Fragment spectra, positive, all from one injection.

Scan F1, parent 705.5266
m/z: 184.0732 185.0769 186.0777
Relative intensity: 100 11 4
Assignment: Probably PE 33:1, C38H74NO8P, as [M+H]+. What was isolated is the M+1 isotope of that ion. The spectrum may be mixed. RT = 6.9 min Energy setting: 23.

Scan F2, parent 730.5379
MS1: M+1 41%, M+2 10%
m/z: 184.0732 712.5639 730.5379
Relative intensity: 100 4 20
label: [C5H15NO4P+] - [C40H77NO8P+ (precursor)]
Assignment: Ion C40H77NO8P+, likely [M+H]+ of C40H76NO8P; structure open. Class: Glycerophospholipids. RT = 6.8 min Energy setting: 23.

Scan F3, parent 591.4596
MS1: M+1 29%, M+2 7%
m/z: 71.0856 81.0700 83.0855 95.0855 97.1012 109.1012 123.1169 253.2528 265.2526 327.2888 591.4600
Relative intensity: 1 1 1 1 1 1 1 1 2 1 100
label: [C5H11+] [C6H9+] [C6H11+] [C7H11+] [C7H13+] [C8H13+] [C9H15+] [C17H33O+] [C18H33O+] [C20H39O3+] [C34H64NaO6+ (precursor)]
Assignment: Best ion formula, uncertain: C34H64NaO6+. RT = 7.0 min Energy setting: 23.

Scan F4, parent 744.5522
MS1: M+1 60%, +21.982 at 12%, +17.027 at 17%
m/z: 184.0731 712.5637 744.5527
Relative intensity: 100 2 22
label: [C5H15NO4P+] - [C41H79NO8P+ (precursor)]
Assignment: Ion C41H79NO8P+, likely [M+H]+ of C41H78NO8P; structure open. RT = 6.8 min Energy setting: 23.

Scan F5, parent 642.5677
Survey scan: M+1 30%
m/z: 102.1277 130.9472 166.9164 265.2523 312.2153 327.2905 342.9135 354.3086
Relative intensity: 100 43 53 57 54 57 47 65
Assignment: Best ion formula, uncertain: C38H76NO6+. This scan alone may not settle the call. RT = 6.9 min Energy setting: 23.

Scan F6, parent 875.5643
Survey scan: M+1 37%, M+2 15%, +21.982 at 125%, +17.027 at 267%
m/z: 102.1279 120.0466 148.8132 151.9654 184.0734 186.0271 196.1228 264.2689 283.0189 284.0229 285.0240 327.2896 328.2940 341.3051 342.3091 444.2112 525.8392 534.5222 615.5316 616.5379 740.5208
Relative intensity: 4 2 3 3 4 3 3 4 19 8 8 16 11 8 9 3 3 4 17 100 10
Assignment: Best ion formula, uncertain: C46H84O13P+. RT = 6.8 min Energy setting: 23.

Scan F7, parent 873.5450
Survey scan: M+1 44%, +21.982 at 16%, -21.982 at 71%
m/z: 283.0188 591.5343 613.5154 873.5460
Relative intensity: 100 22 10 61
label: [C6H13NaO9P+] [C38H71O4+] [C38H70NaO4+] [C44H83NaO13P+ (precursor)]
Assignment: Ion C44H83NaO13P+, likely [M+Na]+ of C44H83O13P; structure open. Class: Glycerophospholipids. RT = 6.8 min Energy setting: 23.

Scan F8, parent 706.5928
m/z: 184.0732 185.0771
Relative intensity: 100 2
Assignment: Probably SM 34:0;O2, C39H81N2O6P, as [M+H]+. What was isolated is the M+1 isotope of that ion. The spectrum may be mixed. RT = 7.0 min Energy setting: 23.

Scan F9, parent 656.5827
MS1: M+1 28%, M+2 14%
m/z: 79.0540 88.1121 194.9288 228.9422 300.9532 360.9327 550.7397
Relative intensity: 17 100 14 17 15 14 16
label: [C6H7+] - - - - - -
Assignment: The ion is C39H78NO6+. This scan alone may not settle the call. RT = 7.0 min Energy setting: 23.

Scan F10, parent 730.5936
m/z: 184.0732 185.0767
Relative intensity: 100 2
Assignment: Lipid SM 36:2;O2 (C41H81N2O6P, [M+H]+); chains and positions are not fixed. What was isolated is the M+1 isotope of that ion. The spectrum may be mixed. RT = 7.0 min Energy setting: 23.

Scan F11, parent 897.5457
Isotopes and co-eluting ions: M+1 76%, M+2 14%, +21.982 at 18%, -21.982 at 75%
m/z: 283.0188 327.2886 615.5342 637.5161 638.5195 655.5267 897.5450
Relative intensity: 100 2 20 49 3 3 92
label: [C6H13NaO9P+] - [C40H71O4+] - - - [C46H83NaO13P+ (precursor)]
Assignment: Ion C46H83NaO13P+, likely [M+Na]+ of C46H83O13P; structure open. Class: Glycerophospholipids. RT = 6.8 min Energy setting: 23.

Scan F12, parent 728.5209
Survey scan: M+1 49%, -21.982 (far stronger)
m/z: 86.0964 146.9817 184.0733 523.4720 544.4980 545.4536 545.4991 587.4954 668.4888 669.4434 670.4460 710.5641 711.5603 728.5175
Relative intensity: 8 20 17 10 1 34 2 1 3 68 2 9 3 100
label: [C5H12N+] [C2H5NaO4P+] - [C33H63O4+] - [C33H62NaO4+] - - - - - - - [C38H76NNaO8P+ (precursor)]
Assignment: Best ion formula, uncertain: C38H76NNaO8P+. This scan alone may not settle the call. RT = 6.9 min Energy setting: 23.

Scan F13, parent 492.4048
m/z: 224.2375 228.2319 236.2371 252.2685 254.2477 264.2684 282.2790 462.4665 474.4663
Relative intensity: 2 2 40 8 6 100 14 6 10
label: - - [C16H30N+] [C17H34N+] [C16H32NO+] [C18H34N+] [C18H36NO+] - -
Assignment: Best ion formula, uncertain: C30H54NO4+. The spectrum may be mixed. RT = 6.9 min Energy setting: 23.

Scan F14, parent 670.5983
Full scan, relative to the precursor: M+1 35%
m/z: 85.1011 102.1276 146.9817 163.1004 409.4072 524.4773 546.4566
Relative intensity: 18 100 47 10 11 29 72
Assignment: Best ion formula, uncertain: C40H80NO6+. This scan alone may not settle the call. RT = 6.9 min Energy setting: 23.

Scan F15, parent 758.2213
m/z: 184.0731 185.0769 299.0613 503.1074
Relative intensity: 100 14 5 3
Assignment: Likely siloxane background ion. This scan alone may not settle the call. The spectrum may be mixed. RT = 6.9 min Energy setting: 23.

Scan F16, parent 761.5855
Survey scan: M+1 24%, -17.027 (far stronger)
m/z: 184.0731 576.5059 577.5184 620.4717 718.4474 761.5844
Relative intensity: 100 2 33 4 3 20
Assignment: Probably PC 34:1, C42H82NO8P, as [M+H]+. What was isolated is the M+1 isotope of that ion. RT = 6.9 min Energy setting: 23.

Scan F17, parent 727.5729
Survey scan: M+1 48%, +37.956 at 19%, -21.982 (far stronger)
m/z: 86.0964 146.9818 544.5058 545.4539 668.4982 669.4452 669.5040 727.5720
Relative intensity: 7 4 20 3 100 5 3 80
label: [C5H12N+] - [C34H67NNaO2+] - [C36H72NNaO6P+] - - [C39H81N2NaO6P+ (precursor)]
Assignment: Ion C39H81N2NaO6P+, likely [M+Na]+ of C39H81N2O6P; structure open. RT = 7.0 min Energy setting: 23.

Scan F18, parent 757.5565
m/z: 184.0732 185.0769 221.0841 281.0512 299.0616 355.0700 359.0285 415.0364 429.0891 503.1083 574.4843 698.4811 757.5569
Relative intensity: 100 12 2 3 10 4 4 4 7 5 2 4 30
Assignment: Probably PC 34:3, C42H78NO8P, as [M+H]+. What was isolated is the M+1 isotope of that ion. The spectrum may be mixed. RT = 6.8 min Energy setting: 23.

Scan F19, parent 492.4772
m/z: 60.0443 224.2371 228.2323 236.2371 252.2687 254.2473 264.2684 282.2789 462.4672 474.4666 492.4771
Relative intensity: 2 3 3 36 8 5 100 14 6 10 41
label: - - - [C16H30N+] [C17H34N+] [C16H32NO+] [C18H34N+] [C18H36NO+] [C31H60NO+] [C32H60NO+] [C32H62NO2+ (precursor)]
Assignment: Tentatively the lipid Cer 32:1;O2 (C32H63NO3, [M+H-H2O]+). The spectrum may be mixed. RT = 6.9 min Energy setting: 23.

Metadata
Sample origin: Homo sapiens
MS platform: Thermo Orbitrap Exploris 240
Treatment: mock infection
Material: cultured fibroblast cells
Strain: HFF-hTERT fibroblasts
Time: 24 hours post infection
Run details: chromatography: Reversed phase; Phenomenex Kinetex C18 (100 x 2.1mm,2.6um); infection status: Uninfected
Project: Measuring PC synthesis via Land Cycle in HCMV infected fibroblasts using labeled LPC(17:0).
